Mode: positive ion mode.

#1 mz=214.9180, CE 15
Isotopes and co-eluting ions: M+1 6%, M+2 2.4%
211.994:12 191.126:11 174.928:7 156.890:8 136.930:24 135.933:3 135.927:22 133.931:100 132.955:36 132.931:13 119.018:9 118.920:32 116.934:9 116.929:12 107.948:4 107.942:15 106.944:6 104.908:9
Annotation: Likely inorganic or metal-containing ion. A better scan would help confirm this. Confidence 0.78. RT 806 s.

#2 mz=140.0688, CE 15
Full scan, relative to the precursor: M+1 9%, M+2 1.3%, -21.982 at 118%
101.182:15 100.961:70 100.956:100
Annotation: Likely inorganic or metal-containing ion. A better scan would help confirm this. Confidence 0.78. RT 805 s.

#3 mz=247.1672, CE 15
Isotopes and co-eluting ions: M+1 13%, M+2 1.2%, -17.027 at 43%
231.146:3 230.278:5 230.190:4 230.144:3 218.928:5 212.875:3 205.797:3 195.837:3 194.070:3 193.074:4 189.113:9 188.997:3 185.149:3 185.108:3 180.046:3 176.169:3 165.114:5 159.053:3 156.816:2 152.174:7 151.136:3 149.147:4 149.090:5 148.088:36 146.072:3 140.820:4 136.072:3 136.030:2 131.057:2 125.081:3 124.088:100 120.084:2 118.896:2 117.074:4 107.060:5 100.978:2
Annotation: Ion formula C12H19N6+; adduct and structure open. A better scan would help confirm this. Confidence 0.97. RT 801 s.
Assigned peaks: m/z 107.060 C6H7N2+ | m/z 124.088 C6H10N3+ | m/z 148.088 C8H10N3+ loss of C4H9N3 | m/z 165.114 C8H13N4+ loss of C4H6N2 | m/z 189.113 C10H13N4+ loss of C2H6N2

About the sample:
MS platform: Waters SYNAPT G2-S
